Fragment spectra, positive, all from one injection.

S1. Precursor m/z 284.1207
57.070 / 11 [C4H9+]
84.044 / 11 [C4H6NO+]
84.081 / 11 [C5H10N+]
110.071 / 6 [C5H8N3+ loss of C5H11NaO5]
122.027 / 13
126.055 / 27 [C6H8NO2+ loss of C4H11N2NaO3]
134.027 / 12
138.055 / 55 [C7H8NO2+ loss of C3H11N2NaO3]
144.066 / 16 [C6H10NO3+ loss of C4H9N2NaO2]
151.048 / 6 [C5H8N2NaO2+ loss of C5H11NO3]
156.027 / 10 [C4H7NNaO4+ loss of C6H12N2O]
168.065 / 15 [C8H10NO3+ loss of C2H9N2NaO2]
169.059 / 12 [C5H10N2NaO3+ loss of C5H9NO2]
169.095 / 91 [C6H14N2NaO2+ loss of C4H5NO3]
186.076 / 12 [C8H12NO4+ loss of C2H7N2NaO]
239.100 / 100 [C9H16N2NaO4+ loss of CH3NO]
267.096 / 12 [C10H16N2NaO5+ loss of NH3]
284.122 / 71 [precursor]
Likely formula C10H19N3O5 ([M+Na]+, ion C10H19N3NaO5+). This scan alone may not settle the call. Estimated probability 0.89. RT = 0.7 min.
Possible structures for C10H19N3O5 [M+Na]+ (probability): NC(CCCCNC(=O)C(N)CC(=O)O)C(=O)O (0.25) | N6-beta-Aspartyllysine, NC(CCCCNC(=O)CC(N)C(=O)O)C(=O)O (0.11) | other (0.64)

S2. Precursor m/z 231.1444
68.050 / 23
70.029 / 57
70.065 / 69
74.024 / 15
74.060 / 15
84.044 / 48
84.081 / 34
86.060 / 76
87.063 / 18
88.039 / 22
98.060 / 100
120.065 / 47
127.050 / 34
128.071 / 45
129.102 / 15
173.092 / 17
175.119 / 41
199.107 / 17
Ranked ion formulas (unconfirmed): C9H19N4O3+, score 0.57. If right, neutral C9H18N4O3, [M+H]+. Under C9H19N4O3+: fragment formulas: 175.119 C6H15N4O2+, 173.092 C7H13N2O3+, 129.102 C6H13N2O+, 128.071 C6H10NO2+, 127.050 C5H7N2O2+, 120.065 C4H10NO3+, 98.060 C5H8NO+, 88.039 C3H6NO2+, 86.060 C4H8NO+, 84.081 C5H10N+, 84.044 C4H6NO+, 74.060 C3H8NO+, 74.024 C2H4NO2+, 70.065 C4H8N+, 70.029 C3H4NO+, 68.050 C4H6N+. RT = 0.7 min

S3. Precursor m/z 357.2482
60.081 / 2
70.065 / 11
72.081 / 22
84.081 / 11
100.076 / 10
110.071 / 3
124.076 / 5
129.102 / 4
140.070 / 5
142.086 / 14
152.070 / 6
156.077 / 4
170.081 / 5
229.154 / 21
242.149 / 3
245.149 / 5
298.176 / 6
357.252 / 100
Ranked ion formulas (unconfirmed): C17H33N4O4+, score 0.63. If right, neutral C17H32N4O4, [M+H]+. Under C17H33N4O4+: fragment formulas: 298.176 C14H24N3O4+, 245.149 C11H21N2O4+, 242.149 C11H20N3O3+, 229.154 C11H21N2O3+, 170.081 C8H12NO3+, 156.077 C6H10N3O2+, 152.070 C8H10NO2+, 142.086 C7H12NO2+, 140.070 C7H10NO2+, 129.102 C6H13N2O+, 124.076 C7H10NO+, 110.071 C5H8N3+, 100.076 C5H10NO+, 84.081 C5H10N+, 72.081 C4H10N+, 70.065 C4H8N+, 60.081 C3H10N+. Losses from the precursor: C3H9N to 298.176. RT = 0.7 min

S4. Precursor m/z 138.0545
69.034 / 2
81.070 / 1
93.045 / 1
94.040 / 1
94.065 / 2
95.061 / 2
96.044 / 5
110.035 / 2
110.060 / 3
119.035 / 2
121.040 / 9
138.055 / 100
Tentative composition C7H8NO2+. RT = 0.7 min

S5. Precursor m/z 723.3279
70.065 / 50 [C4H8N+]
86.060 / 25 [C4H8NO+]
127.087 / 15 [C6H11N2O+]
142.050 / 7 [C6H8NO3+]
143.081 / 10 [C6H11N2O2+]
155.081 / 24 [C7H11N2O2+]
171.076 / 100 [C7H11N2O3+]
183.077 / 9 [C8H11N2O3+]
189.087 / 22 [C7H13N2O4+]
211.108 / 13 [C10H15N2O3+]
268.129 / 30 [C12H18N3O4+]
286.139 / 83 [C12H20N3O5+]
341.145 / 6
343.161 / 5
381.176 / 11
438.198 / 16
456.209 / 21 [C19H30N5O8+]
553.261 / 44 [C24H37N6O9+ loss of C7H10N2O3]
Likely formula C31H46N8O12 ([M+H]+, ion C31H47N8O12+). Estimated probability 0.89. RT = 0.7 min.
Possible structures for C31H46N8O12 [M+H]+ (probability): O=C(O)CNC(=O)C1CC(O)CN1C(=O)C1CCCN1C(=O)CNC(=O)C1CC(O)CN1C(=O)C1CCCN1C(=O)CNC(=O)C1CC(O)CN1 (in silico) (0.16) | other (0.84)

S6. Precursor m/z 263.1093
60.081 / 4
84.081 / 2
85.028 / 22 [C4H5O2+ loss of C5H15NaO5]
86.032 / 2
103.039 / 2 [C4H7O3+ loss of C5H13NaO4]
115.036 / 5 [C3H8NaO3+ loss of C6H12O4]
130.050 / 2
148.060 / 2
171.063 / 7 [C6H12NaO4+ loss of C3H8O3]
203.055 / 1
221.011 / 2
263.110 / 100 [precursor]
Likely formula C9H20O7 ([M+Na]+, ion C9H20NaO7+). This scan alone may not settle the call. Estimated probability 0.79. RT = 0.7 min

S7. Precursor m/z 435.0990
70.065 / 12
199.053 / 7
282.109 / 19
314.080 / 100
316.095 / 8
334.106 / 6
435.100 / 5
Ranked ion formulas (unconfirmed): C15H23N4O7S2+, score 0.18. By mass alone: 70.065 C4H8N+. RT = 0.8 min

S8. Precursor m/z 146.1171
55.055 / 2 [C4H7+ loss of C3H9NO2]
57.034 / 3 [C3H5O+ loss of C4H11NO]
60.081 / 29 [C3H10N+ loss of C4H6O2]
82.065 / 2 [C5H8N+ loss of C2H8O2]
87.044 / 48 [C4H7O2+ loss of C3H9N]
91.023 / 4
100.028 / 2
119.049 / 8
121.966 / 3
123.964 / 5
146.117 / 100 [precursor]
Ion formula C7H16NO2+; adduct and structure open. This scan alone may not settle the call. Estimated probability 0.95. RT = 1.0 min

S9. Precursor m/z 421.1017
86.097 / 6
145.061 / 5
147.811 / 4
200.050 / 10
218.061 / 8
246.055 / 16
264.066 / 8 [C16H10NO3+ loss of C6H7NO4]
283.049 / 5
292.061 / 7 [C17H10NO4+ loss of C5H7NO3]
301.061 / 100
319.071 / 18 [C18H11N2O4+ loss of C4H6O3]
329.055 / 69
347.066 / 17 [C19H11N2O5+ loss of C3H6O2]
Tentative composition C22H17N2O7+. Estimated probability 0.56. RT = 1.1 min

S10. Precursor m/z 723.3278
70.065 / 64 [C4H8N+]
86.060 / 30 [C4H8NO+]
127.087 / 27 [C6H11N2O+]
143.082 / 11 [C6H11N2O2+]
155.082 / 19 [C7H11N2O2+]
171.076 / 98 [C7H11N2O3+]
183.077 / 6
189.087 / 25 [C7H13N2O4+]
211.108 / 9 [C10H15N2O3+]
268.129 / 32 [C12H18N3O4+]
286.140 / 100
341.146 / 6
381.175 / 10
420.186 / 8 [C18H30NO10+]
438.196 / 11 [C18H32NO11+]
456.209 / 23 [C19H30N5O8+]
520.132 / 5
553.263 / 52
Likely formula C31H46N8O12 ([M+H]+, ion C31H47N8O12+). Estimated probability 0.88. RT = 1.8 min.
Possible structures for C31H46N8O12 [M+H]+ (probability): O=C(O)CNC(=O)C1CC(O)CN1C(=O)C1CCCN1C(=O)CNC(=O)C1CC(O)CN1C(=O)C1CCCN1C(=O)CNC(=O)C1CC(O)CN1 (in silico) (0.16) | other (0.84)

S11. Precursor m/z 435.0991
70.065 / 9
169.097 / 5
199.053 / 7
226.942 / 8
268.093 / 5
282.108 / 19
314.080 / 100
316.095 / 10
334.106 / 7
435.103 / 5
Ranked ion formulas (unconfirmed): C15H23N4O7S2+, score 0.10. By mass alone: 169.097 C8H13N2O2+, 70.065 C4H8N+. RT = 2.0 min

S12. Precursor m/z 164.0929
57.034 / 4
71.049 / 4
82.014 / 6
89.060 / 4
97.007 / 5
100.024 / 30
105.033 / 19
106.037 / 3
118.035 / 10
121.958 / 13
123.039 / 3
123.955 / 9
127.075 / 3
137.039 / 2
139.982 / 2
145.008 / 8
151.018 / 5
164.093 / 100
By mass alone: 89.060 C4H9O2+, 71.049 C4H7O+, 57.034 C3H5O+. RT = 2.1 min

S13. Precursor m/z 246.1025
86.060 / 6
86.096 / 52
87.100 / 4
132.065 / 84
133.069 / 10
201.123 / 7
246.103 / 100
Unassigned. RT = 2.2 min

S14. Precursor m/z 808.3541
126.055 / 18 [C6H8NO2+]
128.071 / 17 [C6H10NO2+]
138.055 / 21 [C7H8NO2+]
144.066 / 5 [C6H10NO3+]
168.064 / 7
173.092 / 100 [C7H13N2O3+]
194.919 / 5
201.074 / 5
239.103 / 23
244.130 / 5 [C11H14N7+]
284.121 / 9
301.137 / 8
302.134 / 45 [C12H20N3O6+]
333.173 / 9 [C8H25N6O8+]
373.172 / 11 [C15H25N4O7+]
455.977 / 7
516.233 / 9
768.442 / 6
Tentatively CC(=O)NC1C(O)OC(CO)C(O)C1OC(C)C(=O)NC(C)C(=O)NC(CCC(=O)NC(CCCC(N)C(=O)O)C(=O)NC(C)C(=O)NC(C)C(=O)O)C(=O)O or a related isomer (C32H53N7O17, [M+H]+). Estimated probability 0.60. RT = 2.2 min.
Possible structures for C32H53N7O17 [M+H]+ (probability): CC(=O)NC1C(O)OC(CO)C(O)C1OC(C)C(=O)NC(C)C(=O)NC(CCC(=O)NC(CCCC(N)C(=O)O)C(=O)NC(C)C(=O)NC(C)C(=O)O)C(=O)O (0.60) | other (0.40)

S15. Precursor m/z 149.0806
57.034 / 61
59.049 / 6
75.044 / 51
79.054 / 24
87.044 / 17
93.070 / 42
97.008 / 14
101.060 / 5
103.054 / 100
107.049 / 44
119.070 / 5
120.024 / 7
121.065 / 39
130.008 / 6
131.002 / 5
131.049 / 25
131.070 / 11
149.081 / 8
Tentative composition C6H13O4+. Some main peaks are unassigned, so the spectrum may be mixed. RT = 2.3 min

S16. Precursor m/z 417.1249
70.065 / 100 [C4H8N+]
84.081 / 36 [C5H10N+]
86.096 / 14 [C5H12N+]
126.037 / 26 [C6H8NS+]
129.102 / 9 [C6H13N2O+]
139.087 / 10 [C7H11N2O+]
152.071 / 10 [C8H10NO2+]
154.032 / 12 [C7H8NOS+]
199.053 / 12 [C8H11N2O2S+]
217.064 / 14
219.080 / 24
264.134 / 13 [C13H18N3O3+ loss of C3H7NO2S2]
296.106 / 45 [C13H18N3O3S+ loss of C3H7NO2S]
316.132 / 16 [C13H22N3O4S+ loss of C3H3NOS]
320.073 / 13 [C11H18N3O4S2+ loss of C5H7NO]
372.104 / 73 [C15H22N3O4S2+ loss of CH3NO]
400.099 / 18 [C16H22N3O5S2+ loss of NH3]
417.126 / 24 [precursor]
Likely formula C16H24N4O5S2 ([M+H]+, ion C16H25N4O5S2+). Estimated probability 0.79. RT = 2.3 min.
Possible structures for C16H24N4O5S2 [M+H]+ (probability): NC1CSSCC(C(=O)O)NC(=O)C2CCCN2C(=O)C2CCCN2C1=O (in silico) (0.12) | other (0.88)

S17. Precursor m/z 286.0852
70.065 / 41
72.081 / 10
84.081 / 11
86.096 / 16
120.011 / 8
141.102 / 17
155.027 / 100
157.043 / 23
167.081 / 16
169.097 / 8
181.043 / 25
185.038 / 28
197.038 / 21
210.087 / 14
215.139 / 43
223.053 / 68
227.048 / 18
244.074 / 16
Losses from the precursor: C5H7NO3 to 157.043. By mass alone: 169.097 C8H13N2O2+, 167.081 C8H11N2O2+, 141.102 C7H13N2O+, 86.096 C5H12N+, 84.081 C5H10N+, 72.081 C4H10N+, 70.065 C4H8N+. RT = 2.3 min

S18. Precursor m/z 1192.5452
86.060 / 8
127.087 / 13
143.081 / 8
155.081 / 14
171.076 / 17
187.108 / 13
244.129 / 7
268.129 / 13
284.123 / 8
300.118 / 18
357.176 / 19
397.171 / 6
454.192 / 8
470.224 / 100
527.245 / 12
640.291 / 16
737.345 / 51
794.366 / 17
By mass alone: 171.076 C7H11N2O3+, 155.081 C7H11N2O2+, 143.081 C6H11N2O2+, 127.087 C6H11N2O+, 86.060 C4H8NO+. RT = 2.5 min

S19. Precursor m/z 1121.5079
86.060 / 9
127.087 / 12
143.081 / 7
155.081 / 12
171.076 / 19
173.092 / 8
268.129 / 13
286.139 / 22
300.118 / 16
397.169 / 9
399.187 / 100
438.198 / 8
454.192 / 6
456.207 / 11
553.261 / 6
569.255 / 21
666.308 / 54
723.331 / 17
By mass alone: 173.092 C7H13N2O3+, 171.076 C7H11N2O3+, 155.081 C7H11N2O2+, 143.081 C6H11N2O2+, 127.087 C6H11N2O+, 86.060 C4H8NO+. RT = 2.6 min

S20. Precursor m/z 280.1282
87.055 / 6 [C3H7N2O+ loss of C10H11NO3]
120.081 / 100 [C8H10N+ loss of C5H8N2O4]
166.086 / 4 [C9H12NO2+ loss of C4H6N2O2]
175.087 / 10 [C10H11N2O+ loss of C3H7NO3]
177.102 / 98 [C10H13N2O+ loss of C3H5NO3]
200.070 / 17 [C12H10NO2+ loss of CH8N2O2]
221.092 / 6 [C11H13N2O3+ loss of C2H5NO]
223.107 / 5 [C11H15N2O3+ loss of C2H3NO]
246.076 / 9
Tentatively asparaginyl-phenylalanine, NC(=O)CC(N)C(=O)NC(Cc1ccccc1)C(=O)O or a related isomer (C13H17N3O4, [M+H]+). Estimated probability 0.55. RT = 2.6 min.
Possible structures for C13H17N3O4 [M+H]+ (probability): asparaginyl-phenylalanine, NC(=O)CC(N)C(=O)NC(Cc1ccccc1)C(=O)O (0.55) | Gly-Phe-Gly, NCC(=O)NC(Cc1ccccc1)C(=O)NCC(=O)O (0.03) | other (0.42)

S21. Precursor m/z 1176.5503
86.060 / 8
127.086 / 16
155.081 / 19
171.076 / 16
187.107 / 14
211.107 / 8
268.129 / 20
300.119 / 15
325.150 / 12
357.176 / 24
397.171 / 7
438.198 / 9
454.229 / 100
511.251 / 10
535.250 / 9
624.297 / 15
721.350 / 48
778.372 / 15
By mass alone: 171.076 C7H11N2O3+, 155.081 C7H11N2O2+, 127.086 C6H11N2O+, 86.060 C4H8NO+. RT = 2.6 min

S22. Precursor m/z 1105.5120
86.060 / 8 [C4H8NO+]
127.086 / 14 [C6H11N2O+]
155.081 / 15 [C7H11N2O2+]
171.076 / 18 [C7H11N2O3+]
173.092 / 7 [C7H13N2O3+]
211.107 / 8 [C10H15N2O3+]
268.129 / 19 [C12H18N3O4+]
286.139 / 31 [C12H20N3O5+]
300.119 / 16 [C12H18N3O6+]
325.150 / 10
383.192 / 100
422.203 / 7
438.198 / 8
440.214 / 7
535.251 / 7
553.261 / 22
650.314 / 53
707.336 / 13
Tentative composition C48H73N12O18+. This ion alone may not settle the call. Estimated probability 0.60. RT = 2.7 min

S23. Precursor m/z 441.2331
70.065 / 17 [C4H8N+]
86.060 / 15 [C4H8NO+]
86.096 / 14 [C5H12N+]
110.071 / 4 [C5H8N3+]
112.076 / 10 [C6H10NO+]
112.112 / 5 [C7H14N+]
116.071 / 8 [C5H10NO2+]
120.081 / 5 [C8H10N+]
132.065 / 94 [C5H10NO3+]
140.070 / 8 [C7H10NO2+]
156.077 / 7 [C6H10N3O2+]
169.097 / 32 [C8H13N2O2+]
169.133 / 42 [C9H17N2O+]
197.092 / 100 [C9H13N2O3+]
197.128 / 24 [C10H17N2O2+]
282.181 / 48 [C14H24N3O3+ loss of C6H9NO4]
310.176 / 43 [C15H24N3O4+ loss of C5H9NO3]
441.233 / 15 [precursor]
Tentative composition C20H33N4O7+. This ion alone may not settle the call. Estimated probability 0.66. RT = 2.7 min

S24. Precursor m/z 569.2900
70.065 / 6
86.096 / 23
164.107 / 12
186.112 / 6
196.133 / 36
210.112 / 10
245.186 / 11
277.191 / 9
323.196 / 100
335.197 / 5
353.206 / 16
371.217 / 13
Losses from the precursor: C12H20O10 to 245.186. By mass alone: 164.107 C10H14NO+, 86.096 C5H12N+, 70.065 C4H8N+. RT = 2.8 min

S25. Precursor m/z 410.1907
86.096 / 13 [C5H12N+]
132.102 / 8 [C6H14NO2+]
136.076 / 100 [C8H10NO+]
201.123 / 17 [C9H17N2O3+]
207.112 / 5 [C11H15N2O2+]
233.092 / 16 [C12H13N2O3+ loss of C7H15NO4]
247.128 / 18 [C10H19N2O5+ loss of C9H9NO2]
251.102 / 13 [C12H15N2O4+ loss of C7H13NO3]
279.097 / 7 [C13H15N2O5+ loss of C6H13NO2]
Tentatively Tyr-Ile-Asp, CCC(C)C(NC(=O)C(N)Cc1ccc(O)cc1)C(=O)NC(CC(=O)O)C(=O)O or a related isomer (C19H27N3O7, [M+H]+). Estimated probability 0.52. RT = 2.9 min

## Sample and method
Species: Ursus arctos
Instrument: Q Exactive
Run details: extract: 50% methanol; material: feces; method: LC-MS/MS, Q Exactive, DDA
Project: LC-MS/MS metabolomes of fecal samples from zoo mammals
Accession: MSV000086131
